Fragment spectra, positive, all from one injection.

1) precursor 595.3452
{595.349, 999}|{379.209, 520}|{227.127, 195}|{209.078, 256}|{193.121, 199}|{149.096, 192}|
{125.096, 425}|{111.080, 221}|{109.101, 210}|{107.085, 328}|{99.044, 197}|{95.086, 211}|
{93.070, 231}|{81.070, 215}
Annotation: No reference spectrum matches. Tentative formulas, best first: C32H51O10+ (score 0.16, explains 95%); C30H52NaO10+ (score 0.13, explains 100%). By mass alone: 109.101 C8H13+, 107.085 C8H11+, 95.086 C7H11+, 93.070 C7H9+, 81.070 C6H9+. Eluted at 3.3 min.

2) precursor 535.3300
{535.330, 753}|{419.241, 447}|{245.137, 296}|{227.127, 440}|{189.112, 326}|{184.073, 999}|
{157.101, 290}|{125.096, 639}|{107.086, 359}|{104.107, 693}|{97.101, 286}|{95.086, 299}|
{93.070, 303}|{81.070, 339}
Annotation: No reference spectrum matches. No confident formula. By mass alone: 157.101 C12H13+, 107.086 C8H11+, 104.107 C5H14NO+, 97.101 C7H13+, 95.086 C7H11+, 93.070 C7H9+, 81.070 C6H9+. Eluted at 3.3 min.

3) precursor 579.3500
{579.354, 432} C32H51O9+ precursor|{245.138, 230} C12H21O5+|{227.128, 999} C12H19O4+|{213.112, 286} C11H17O4+|{201.127, 519} C14H17O+|{189.112, 356} C9H17O4+|
{183.117, 261} C14H15+|{159.117, 208} C12H15+|{143.086, 253} C11H11+|{125.096, 522}|{107.085, 196} C8H11+|{97.101, 284} C7H13+|
{95.049, 291} C6H7O+|{83.086, 192} C6H11+
Annotation: Best ion formula, uncertain: C32H51O9+. A better scan would help confirm this. Eluted at 3.3 min.

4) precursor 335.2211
{335.219, 999} C18H32NaO4+ precursor|{317.210, 69} C18H30NaO3+|{201.112, 49} C10H17O4+|{183.138, 87} C11H19O2+|{165.091, 55} C10H13O2+|{137.096, 72} C9H13O+|
{125.096, 64}|{123.080, 50}|{119.086, 53} C9H11+|{107.085, 51} C8H11+|{95.086, 88} C7H11+|{93.070, 54} C7H9+|
{81.070, 62} C6H9+|{60.045, 71}
Annotation: Best ion formula, uncertain: C18H32NaO4+. Eluted at 3.3 min.

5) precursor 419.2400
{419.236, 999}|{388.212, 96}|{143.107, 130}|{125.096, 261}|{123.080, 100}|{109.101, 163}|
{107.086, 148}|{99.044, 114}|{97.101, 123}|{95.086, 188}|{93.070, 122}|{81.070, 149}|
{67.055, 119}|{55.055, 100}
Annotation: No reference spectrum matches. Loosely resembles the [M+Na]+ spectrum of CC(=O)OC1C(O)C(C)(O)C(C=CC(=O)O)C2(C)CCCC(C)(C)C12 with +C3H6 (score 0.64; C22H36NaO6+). Tentative formulas, best first: C19H35N2O8+ (score 0.11, explains 100%). By mass alone: 109.101 C8H13+, 107.086 C8H11+, 97.101 C7H13+, 95.086 C7H11+, 93.070 C7H9+, 81.070 C6H9+, 67.055 C5H7+, 55.055 C4H7+. Eluted at 3.4 min.

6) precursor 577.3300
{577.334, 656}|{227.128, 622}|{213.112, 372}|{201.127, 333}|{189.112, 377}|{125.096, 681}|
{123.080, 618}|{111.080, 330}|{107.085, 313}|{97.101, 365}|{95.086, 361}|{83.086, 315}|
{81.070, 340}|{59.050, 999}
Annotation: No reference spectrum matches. Tentative formulas, best first: C32H50O7P+ (score 0.15, explains 100%). By mass alone: 107.085 C8H11+, 97.101 C7H13+, 95.086 C7H11+, 83.086 C6H11+, 81.070 C6H9+, 59.050 C3H7O+. Eluted at 3.4 min.

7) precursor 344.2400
{309.205, 539} C18H29O4+|{291.195, 999} C18H27O3+|{273.185, 547} C18H25O2+|{163.075, 382} C10H11O2+|{125.096, 282}|{121.101, 348} C9H13+|
{109.101, 332} C8H13+|{107.086, 339} C8H11+|{105.034, 303} C7H5O+|{99.080, 332} C6H11O+|{95.086, 477} C7H11+|{93.070, 279} C7H9+|
{81.070, 401} C6H9+|{71.086, 294} C5H11+
Annotation: Ion C18H34NO5+, likely [M+NH4]+ of C18H30O5; structure open. A better scan would help confirm this. Eluted at 3.4 min.

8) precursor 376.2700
{295.226, 617} C18H31O3+|{277.216, 999} C18H29O2+|{173.118, 810} C9H17O3+|{155.107, 560} C9H15O2+|{137.096, 446} C9H13O+|{125.096, 595}|
{121.101, 456} C9H13+|{119.086, 403} C9H11+|{109.101, 723} C8H13+|{107.086, 499} C8H11+|{95.086, 642} C7H11+|{93.070, 461} C7H9+|
{81.070, 513} C6H9+|{67.055, 399} C5H7+
Annotation: Ion C19H38NO6+, likely [M+NH4]+ of C19H34O6; structure open. A better scan would help confirm this. Eluted at 3.5 min.

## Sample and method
Species: Homo sapiens
MS platform: Q Exactive
Study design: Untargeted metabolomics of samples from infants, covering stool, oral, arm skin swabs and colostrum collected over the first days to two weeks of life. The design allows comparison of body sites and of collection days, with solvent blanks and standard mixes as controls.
Time: day 7
Method: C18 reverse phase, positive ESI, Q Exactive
Extract: ethanol-water (9:1)
Material: arm skin swab
Keywords: SEED, untargeted metabolomics, fecal
Accession: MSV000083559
